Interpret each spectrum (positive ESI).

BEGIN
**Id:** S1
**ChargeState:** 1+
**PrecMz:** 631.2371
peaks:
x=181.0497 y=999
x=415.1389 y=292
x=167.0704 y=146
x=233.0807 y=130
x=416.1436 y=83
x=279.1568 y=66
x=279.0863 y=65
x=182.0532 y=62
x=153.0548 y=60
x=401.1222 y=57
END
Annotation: Tentatively COc1cc(C(O)C(CO)Oc2c(OC)cc(C3OCC(C(=O)c4cc(OC)c(O)c(OC)c4)C3CO)cc2OC)ccc1O or a related isomer (C32H38O13, [M+H]+). Likely class: Furanoid lignans. It comes off at 3.2 min.
Annotated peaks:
- 153.0548: C8H9O3+
- 167.0704: C9H11O3+
- 181.0497: C9H9O4+
- 233.0807: C13H13O4+
- 279.0863: C14H15O6+
- 401.1222: C21H21O8+
- 415.1389: C22H23O8+
Chance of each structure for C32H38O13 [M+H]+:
- 25% COc1cc(C(O)C(CO)Oc2c(OC)cc(C3OCC(C(=O)c4cc(OC)c(O)c(OC)c4)C3CO)cc2OC)ccc1O
- 75% none of these

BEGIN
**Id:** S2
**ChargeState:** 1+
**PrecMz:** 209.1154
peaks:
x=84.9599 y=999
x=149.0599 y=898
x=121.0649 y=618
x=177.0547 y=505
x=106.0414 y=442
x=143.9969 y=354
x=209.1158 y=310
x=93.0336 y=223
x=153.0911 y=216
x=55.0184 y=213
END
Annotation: Best ion formula, uncertain: C10H18NaO3+. The call may need more than this one scan. It comes off at 3.2 min.

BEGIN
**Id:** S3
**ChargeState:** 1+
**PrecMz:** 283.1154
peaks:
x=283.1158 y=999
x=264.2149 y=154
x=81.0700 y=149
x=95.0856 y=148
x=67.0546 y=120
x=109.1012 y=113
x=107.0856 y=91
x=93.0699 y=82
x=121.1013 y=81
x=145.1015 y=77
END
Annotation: Best ion formula, uncertain: C12H20NaO6+. It comes off at 3.3 min.
Annotated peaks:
- 67.0546: C5H7+
- 81.0700: C6H9+
- 93.0699: C7H9+
- 95.0856: C7H11+
- 107.0856: C8H11+
- 109.1012: C8H13+
- 121.1013: C9H13+
- 145.1015: C11H13+
- 283.1158: C12H20NaO6+ (precursor)

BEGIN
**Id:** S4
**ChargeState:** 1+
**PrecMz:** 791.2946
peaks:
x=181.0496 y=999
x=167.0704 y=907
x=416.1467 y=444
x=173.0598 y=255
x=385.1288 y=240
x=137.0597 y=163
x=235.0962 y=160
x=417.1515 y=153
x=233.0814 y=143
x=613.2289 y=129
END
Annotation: Best ion formula, uncertain: C42H47O15+. It comes off at 3.3 min.
Annotated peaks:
- 137.0597: C8H9O2+
- 167.0704: C9H11O3+
- 173.0598: C11H9O2+
- 181.0496: C9H9O4+
- 233.0814: C13H13O4+
- 235.0962: C13H15O4+
- 385.1288: C21H21O7+
- 416.1467: C22H24O8+•
- 613.2289: C32H37O12+

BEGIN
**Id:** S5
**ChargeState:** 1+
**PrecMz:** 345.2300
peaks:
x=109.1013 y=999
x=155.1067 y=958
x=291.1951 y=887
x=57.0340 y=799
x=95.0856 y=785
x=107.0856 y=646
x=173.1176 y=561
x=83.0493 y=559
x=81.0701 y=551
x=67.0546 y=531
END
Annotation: The ion at 173.1176 would be the monomer if this is a proton-bound dimer. Small ions: 109.1013 C8H13+, 107.0856 C8H11+, 95.0856 C7H11+, 81.0701 C6H9+, 67.0546 C5H7+, 57.0340 C3H5O+. No formula scored well. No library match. It comes off at 3.3 min.

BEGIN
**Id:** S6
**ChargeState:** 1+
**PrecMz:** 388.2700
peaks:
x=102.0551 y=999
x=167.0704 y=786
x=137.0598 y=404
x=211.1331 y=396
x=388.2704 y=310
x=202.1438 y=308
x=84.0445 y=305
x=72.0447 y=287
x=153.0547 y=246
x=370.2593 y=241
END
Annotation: Best ion formula, uncertain: C20H38NO6+. It comes off at 3.3 min.
Annotated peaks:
- 72.0447: C3H6NO+
- 84.0445: C4H6NO+
- 102.0551: C4H8NO2+
- 137.0598: C8H9O2+
- 153.0547: C8H9O3+
- 167.0704: C9H11O3+
- 202.1438: C10H20NO3+
- 211.1331: C12H19O3+
- 370.2593: C20H36NO5+
- 388.2704: C20H38NO6+ (precursor)

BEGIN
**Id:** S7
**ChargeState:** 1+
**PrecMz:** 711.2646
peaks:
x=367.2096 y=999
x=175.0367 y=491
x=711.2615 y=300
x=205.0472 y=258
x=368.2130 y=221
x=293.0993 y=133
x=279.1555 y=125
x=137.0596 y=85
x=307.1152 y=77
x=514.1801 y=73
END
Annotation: C35H44NaO14+; most likely C35H44O14 as [M+Na]+. No structure assigned. This scan alone may not settle the call. It comes off at 3.3 min.
Annotated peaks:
- 137.0596: C8H9O2+
- 175.0367: C8H8NaO3+
- 205.0472: C9H10NaO4+
- 279.1555: C14H24NaO4+
- 293.0993: C13H18NaO6+
- 307.1152: C14H20NaO6+
- 711.2615: C35H44NaO14+ (precursor)

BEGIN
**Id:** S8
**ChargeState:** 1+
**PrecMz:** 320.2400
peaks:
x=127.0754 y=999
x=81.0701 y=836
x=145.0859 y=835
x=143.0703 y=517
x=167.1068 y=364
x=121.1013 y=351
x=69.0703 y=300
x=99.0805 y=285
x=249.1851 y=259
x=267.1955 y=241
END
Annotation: A weak lead: FA 16:1;O3, C16H30O5, [M+NH4]+. It comes off at 3.3 min.
Annotated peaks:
- 69.0703: C5H9+
- 81.0701: C6H9+
- 99.0805: C6H11O+
- 121.1013: C9H13+
- 127.0754: C7H11O2+
- 143.0703: C7H11O3+
- 145.0859: C7H13O3+
- 167.1068: C10H15O2+
- 249.1851: C16H25O2+
- 267.1955: C16H27O3+

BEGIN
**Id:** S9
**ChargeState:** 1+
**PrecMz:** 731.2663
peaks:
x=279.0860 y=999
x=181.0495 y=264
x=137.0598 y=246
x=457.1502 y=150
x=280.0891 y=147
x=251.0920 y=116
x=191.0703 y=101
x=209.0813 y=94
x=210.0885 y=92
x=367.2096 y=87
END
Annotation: Ranked ion formulas (unconfirmed): C40H43O13+ 0.09. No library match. It comes off at 3.3 min.

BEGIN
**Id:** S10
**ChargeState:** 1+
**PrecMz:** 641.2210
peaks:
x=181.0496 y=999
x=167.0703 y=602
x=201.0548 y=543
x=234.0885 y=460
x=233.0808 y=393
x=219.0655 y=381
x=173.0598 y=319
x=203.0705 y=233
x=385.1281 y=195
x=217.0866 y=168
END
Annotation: C33H37O13+; most likely C33H36O13 as [M+H]+. No structure assigned. It comes off at 3.3 min.
Annotated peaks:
- 167.0703: C9H11O3+
- 173.0598: C11H9O2+
- 181.0496: C9H9O4+
- 201.0548: C12H9O3+
- 203.0705: C12H11O3+
- 217.0866: C13H13O3+
- 219.0655: C12H11O4+
- 233.0808: C13H13O4+
- 234.0885: C13H14O4+•
- 385.1281: C21H21O7+

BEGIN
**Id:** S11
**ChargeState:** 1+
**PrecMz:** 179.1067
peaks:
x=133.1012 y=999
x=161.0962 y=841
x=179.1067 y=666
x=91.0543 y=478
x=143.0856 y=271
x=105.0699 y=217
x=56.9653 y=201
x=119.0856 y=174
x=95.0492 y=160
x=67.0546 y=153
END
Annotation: C11H15O2+; most likely C11H14O2 as [M+H]+. No structure assigned. It comes off at 3.3 min.
Annotated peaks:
- 67.0546: C5H7+
- 91.0543: C7H7+
- 95.0492: C6H7O+
- 105.0699: C8H9+
- 119.0856: C9H11+
- 133.1012: C10H13+
- 143.0856: C11H11+
- 161.0962: C11H13O+
- 179.1067: C11H15O2+ (precursor)

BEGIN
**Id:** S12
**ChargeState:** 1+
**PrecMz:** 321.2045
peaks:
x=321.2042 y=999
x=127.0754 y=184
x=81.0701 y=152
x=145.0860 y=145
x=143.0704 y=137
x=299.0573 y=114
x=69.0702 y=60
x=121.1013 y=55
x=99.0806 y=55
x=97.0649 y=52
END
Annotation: Best ion formula, uncertain: C19H29O4+. It comes off at 3.3 min.
Annotated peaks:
- 69.0702: C5H9+
- 81.0701: C6H9+
- 97.0649: C6H9O+
- 99.0806: C6H11O+
- 121.1013: C9H13+
- 127.0754: C7H11O2+
- 143.0704: C7H11O3+
- 145.0860: C7H13O3+
- 321.2042: C19H29O4+ (precursor)

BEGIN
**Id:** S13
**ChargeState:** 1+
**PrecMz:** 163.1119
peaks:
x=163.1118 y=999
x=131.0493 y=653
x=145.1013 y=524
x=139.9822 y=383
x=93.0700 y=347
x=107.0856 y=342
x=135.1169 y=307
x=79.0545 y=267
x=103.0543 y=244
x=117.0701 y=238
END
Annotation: Ion formula C11H15O+; adduct and structure open. It comes off at 3.4 min.
Annotated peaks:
- 79.0545: C6H7+
- 93.0700: C7H9+
- 103.0543: C8H7+
- 107.0856: C8H11+
- 117.0701: C9H9+
- 135.1169: C10H15+
- 145.1013: C11H13+
- 163.1118: C11H15O+ (precursor)

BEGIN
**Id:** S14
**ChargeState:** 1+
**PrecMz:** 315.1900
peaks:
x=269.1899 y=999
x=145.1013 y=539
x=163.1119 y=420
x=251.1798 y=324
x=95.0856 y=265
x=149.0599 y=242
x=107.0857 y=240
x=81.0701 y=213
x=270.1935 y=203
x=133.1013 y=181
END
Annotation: Small ions: 145.1013 C11H13+, 133.1013 C10H13+, 107.0857 C8H11+, 95.0856 C7H11+, 81.0701 C6H9+. No formula scored well. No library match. It comes off at 3.4 min.

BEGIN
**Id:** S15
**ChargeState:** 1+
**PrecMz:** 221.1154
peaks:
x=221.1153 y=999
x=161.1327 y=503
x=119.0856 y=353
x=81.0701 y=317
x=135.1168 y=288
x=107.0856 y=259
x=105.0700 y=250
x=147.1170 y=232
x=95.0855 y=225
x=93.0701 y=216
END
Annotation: Best ion formula, uncertain: C11H18NaO3+. It comes off at 3.4 min.
Annotated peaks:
- 81.0701: C6H9+
- 93.0701: C7H9+
- 95.0855: C7H11+
- 105.0700: C8H9+
- 107.0856: C8H11+
- 119.0856: C9H11+
- 135.1168: C10H15+
- 147.1170: C11H15+
- 221.1153: C11H18NaO3+ (precursor)

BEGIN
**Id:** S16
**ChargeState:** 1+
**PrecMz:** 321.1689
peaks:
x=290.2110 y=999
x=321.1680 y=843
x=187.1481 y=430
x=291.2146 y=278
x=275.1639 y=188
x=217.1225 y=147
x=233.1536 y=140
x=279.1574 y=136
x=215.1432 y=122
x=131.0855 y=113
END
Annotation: C18H25O5+; most likely C18H24O5 as [M+H]+. No structure assigned. It comes off at 3.5 min.

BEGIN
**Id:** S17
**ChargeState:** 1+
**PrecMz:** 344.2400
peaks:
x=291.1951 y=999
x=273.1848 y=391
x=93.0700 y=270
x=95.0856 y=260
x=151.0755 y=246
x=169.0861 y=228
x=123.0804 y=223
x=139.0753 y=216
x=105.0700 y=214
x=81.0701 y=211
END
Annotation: Small ions: 105.0700 C8H9+, 95.0856 C7H11+, 93.0700 C7H9+, 81.0701 C6H9+. No formula scored well. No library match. It comes off at 3.5 min.

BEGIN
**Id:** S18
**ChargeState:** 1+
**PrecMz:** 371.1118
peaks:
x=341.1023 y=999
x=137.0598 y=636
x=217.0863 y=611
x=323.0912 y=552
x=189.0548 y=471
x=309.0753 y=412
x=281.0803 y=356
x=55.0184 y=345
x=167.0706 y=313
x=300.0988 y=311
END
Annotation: Best ion formula, uncertain: C20H19O7+. It comes off at 3.5 min.
Annotated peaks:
- 55.0184: C3H3O+
- 137.0598: C8H9O2+
- 167.0706: C9H11O3+
- 189.0548: C11H9O3+
- 217.0863: C13H13O3+
- 281.0803: C17H13O4+
- 300.0988: C17H16O5+•
- 309.0753: C18H13O5+
- 323.0912: C19H15O5+
- 341.1023: C19H17O6+

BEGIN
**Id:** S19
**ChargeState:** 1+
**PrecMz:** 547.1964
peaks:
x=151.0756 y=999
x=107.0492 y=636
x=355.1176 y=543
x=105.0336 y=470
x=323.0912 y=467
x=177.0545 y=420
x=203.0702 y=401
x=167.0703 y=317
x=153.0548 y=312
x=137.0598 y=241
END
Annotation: No formula scored well. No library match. It comes off at 3.5 min.

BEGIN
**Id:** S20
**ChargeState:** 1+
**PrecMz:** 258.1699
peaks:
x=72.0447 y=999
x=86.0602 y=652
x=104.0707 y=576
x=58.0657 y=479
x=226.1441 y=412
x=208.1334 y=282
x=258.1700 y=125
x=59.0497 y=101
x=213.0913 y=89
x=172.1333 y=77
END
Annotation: C13H24NO4+; most likely C13H23NO4 as [M+H]+. No structure assigned. It comes off at 3.5 min.
Annotated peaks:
- 58.0657: C3H8N+
- 59.0497: C3H7O+
- 72.0447: C3H6NO+
- 86.0602: C4H8NO+
- 104.0707: C4H10NO2+
- 172.1333: C9H18NO2+
- 208.1334: C12H18NO2+
- 226.1441: C12H20NO3+
- 258.1700: C13H24NO4+ (precursor)
Chance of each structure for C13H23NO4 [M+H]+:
- 10% C=C(C)C(=O)OC(C)(C)CCOC(C)C(=O)NC
- 90% none of these

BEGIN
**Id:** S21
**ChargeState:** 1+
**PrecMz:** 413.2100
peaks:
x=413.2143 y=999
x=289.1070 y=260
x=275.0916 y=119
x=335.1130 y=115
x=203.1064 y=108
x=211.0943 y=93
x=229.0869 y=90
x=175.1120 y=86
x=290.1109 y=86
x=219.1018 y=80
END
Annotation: No formula scored well. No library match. It comes off at 3.5 min.

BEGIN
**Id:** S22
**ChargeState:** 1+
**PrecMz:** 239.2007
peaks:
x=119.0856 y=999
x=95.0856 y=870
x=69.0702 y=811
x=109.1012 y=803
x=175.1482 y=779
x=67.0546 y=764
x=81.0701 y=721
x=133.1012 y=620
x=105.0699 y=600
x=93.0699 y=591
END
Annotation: C15H27O2+; most likely C15H26O2 as [M+H]+. No structure assigned. It comes off at 3.6 min.
Annotated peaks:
- 67.0546: C5H7+
- 69.0702: C5H9+
- 81.0701: C6H9+
- 93.0699: C7H9+
- 95.0856: C7H11+
- 105.0699: C8H9+
- 109.1012: C8H13+
- 119.0856: C9H11+
- 175.1482: C13H19+

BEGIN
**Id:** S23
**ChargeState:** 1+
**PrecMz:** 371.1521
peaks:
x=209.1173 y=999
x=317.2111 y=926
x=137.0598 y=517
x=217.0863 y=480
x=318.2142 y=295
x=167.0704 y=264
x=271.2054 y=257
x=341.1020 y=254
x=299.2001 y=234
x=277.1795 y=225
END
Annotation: No formula scored well. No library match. It comes off at 3.6 min.

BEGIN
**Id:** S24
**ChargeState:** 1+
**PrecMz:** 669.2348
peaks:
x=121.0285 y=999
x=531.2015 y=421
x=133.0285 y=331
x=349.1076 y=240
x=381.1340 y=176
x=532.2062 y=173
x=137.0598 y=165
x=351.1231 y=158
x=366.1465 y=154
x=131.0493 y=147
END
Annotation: Ranked ion formulas (unconfirmed): C26H41N2O18+ 0.22; C38H37O11+ 0.13. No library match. It comes off at 3.6 min.

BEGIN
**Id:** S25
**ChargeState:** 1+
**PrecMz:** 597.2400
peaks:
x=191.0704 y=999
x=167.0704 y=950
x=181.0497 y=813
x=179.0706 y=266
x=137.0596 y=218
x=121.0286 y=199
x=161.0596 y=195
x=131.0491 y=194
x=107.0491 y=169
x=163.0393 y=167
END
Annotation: Ranked ion formulas (unconfirmed): C25H41O16+ 0.34. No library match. It comes off at 3.7 min.

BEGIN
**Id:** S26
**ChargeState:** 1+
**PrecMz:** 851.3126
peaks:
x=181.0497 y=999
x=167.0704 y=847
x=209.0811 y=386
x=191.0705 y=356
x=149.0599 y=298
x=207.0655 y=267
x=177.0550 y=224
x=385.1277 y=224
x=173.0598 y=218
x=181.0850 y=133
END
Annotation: Best ion formula, uncertain: C44H51O17+. This ion alone may not settle the call. It comes off at 3.7 min.
Annotated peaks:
- 149.0599: C9H9O2+
- 167.0704: C9H11O3+
- 173.0598: C11H9O2+
- 177.0550: C10H9O3+
- 181.0497: C9H9O4+
- 181.0850: C10H13O3+
- 191.0705: C11H11O3+
- 207.0655: C11H11O4+
- 209.0811: C11H13O4+
- 385.1277: C21H21O7+

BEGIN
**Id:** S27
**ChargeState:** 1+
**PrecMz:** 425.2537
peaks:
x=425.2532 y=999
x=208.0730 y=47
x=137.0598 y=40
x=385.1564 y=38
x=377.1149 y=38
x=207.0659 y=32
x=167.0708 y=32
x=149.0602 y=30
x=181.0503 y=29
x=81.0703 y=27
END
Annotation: Small ions: 81.0703 C6H9+. No formula scored well. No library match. It comes off at 3.7 min.

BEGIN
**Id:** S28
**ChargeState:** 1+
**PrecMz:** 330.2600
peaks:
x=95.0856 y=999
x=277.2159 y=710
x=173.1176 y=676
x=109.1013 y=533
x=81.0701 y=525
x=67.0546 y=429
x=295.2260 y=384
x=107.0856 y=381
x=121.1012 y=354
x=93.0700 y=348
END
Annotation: Small ions: 121.1012 C9H13+, 109.1013 C8H13+, 107.0856 C8H11+, 95.0856 C7H11+, 93.0700 C7H9+, 81.0701 C6H9+, 67.0546 C5H7+. No formula scored well. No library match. It comes off at 3.8 min.

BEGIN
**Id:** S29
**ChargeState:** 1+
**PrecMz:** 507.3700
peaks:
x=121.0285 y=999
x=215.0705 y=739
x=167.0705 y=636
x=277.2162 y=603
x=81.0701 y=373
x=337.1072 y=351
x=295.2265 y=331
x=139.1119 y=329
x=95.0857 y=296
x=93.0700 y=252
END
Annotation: Small ions: 95.0857 C7H11+, 93.0700 C7H9+, 81.0701 C6H9+. No formula scored well. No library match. It comes off at 3.8 min.

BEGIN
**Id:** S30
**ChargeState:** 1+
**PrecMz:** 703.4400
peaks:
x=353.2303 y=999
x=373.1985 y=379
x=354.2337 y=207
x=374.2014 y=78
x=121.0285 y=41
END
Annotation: Ranked ion formulas (unconfirmed): C33H68O13P+ 0.09. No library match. It comes off at 3.8 min.

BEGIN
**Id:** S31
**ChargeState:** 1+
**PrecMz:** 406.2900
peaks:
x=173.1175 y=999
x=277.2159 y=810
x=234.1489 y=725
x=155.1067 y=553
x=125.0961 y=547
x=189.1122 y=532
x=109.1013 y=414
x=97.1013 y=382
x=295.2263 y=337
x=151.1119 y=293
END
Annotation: Small ions: 109.1013 C8H13+, 97.1013 C7H13+. No formula scored well. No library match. It comes off at 3.8 min.

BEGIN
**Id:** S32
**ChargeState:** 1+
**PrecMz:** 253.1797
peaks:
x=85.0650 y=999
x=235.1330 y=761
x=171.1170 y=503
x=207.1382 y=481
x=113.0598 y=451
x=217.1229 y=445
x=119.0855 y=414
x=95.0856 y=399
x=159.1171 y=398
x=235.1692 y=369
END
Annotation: C15H25O3+; most likely C15H24O3 as [M+H]+. No structure assigned. It comes off at 3.9 min.
Annotated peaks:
- 85.0650: C5H9O+
- 95.0856: C7H11+
- 113.0598: C6H9O2+
- 119.0855: C9H11+
- 159.1171: C12H15+
- 171.1170: C13H15+
- 207.1382: C13H19O2+
- 235.1692: C15H23O2+
Chance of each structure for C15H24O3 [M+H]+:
- 7% ilicic acid, C=C(C(=O)O)C1CCC2(C)CCCC(C)(O)C2C1
- 3% 7-methylidene-10-oxo-4-propan-2-ylundec-5-enoic acid, C=C(C=CC(CCC(=O)O)C(C)C)CCC(C)=O
- 90% none of these

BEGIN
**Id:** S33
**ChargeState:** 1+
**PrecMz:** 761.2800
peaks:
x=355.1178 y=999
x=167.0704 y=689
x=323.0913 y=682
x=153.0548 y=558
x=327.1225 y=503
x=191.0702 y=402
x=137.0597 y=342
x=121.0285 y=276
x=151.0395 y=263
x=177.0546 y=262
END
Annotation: C41H45O14+; most likely C41H44O14 as [M+H]+. No structure assigned. It comes off at 3.9 min.
Annotated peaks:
- 121.0285: C7H5O2+
- 137.0597: C8H9O2+
- 151.0395: C8H7O3+
- 153.0548: C8H9O3+
- 167.0704: C9H11O3+
- 177.0546: C10H9O3+
- 191.0702: C11H11O3+
- 323.0913: C19H15O5+
- 327.1225: C19H19O5+
- 355.1178: C20H19O6+

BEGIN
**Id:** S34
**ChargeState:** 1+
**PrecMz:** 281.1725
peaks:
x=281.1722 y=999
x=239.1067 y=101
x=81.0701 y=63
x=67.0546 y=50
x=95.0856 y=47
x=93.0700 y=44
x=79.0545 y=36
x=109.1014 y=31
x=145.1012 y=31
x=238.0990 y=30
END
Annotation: Small ions: 109.1014 C8H13+, 95.0856 C7H11+, 81.0701 C6H9+, 79.0545 C6H7+, 67.0546 C5H7+. No formula scored well. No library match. It comes off at 3.9 min.

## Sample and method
Instrument: Q Exactive
Run details: run type: medium control; material: bedding
Data set: ONR RatStudy
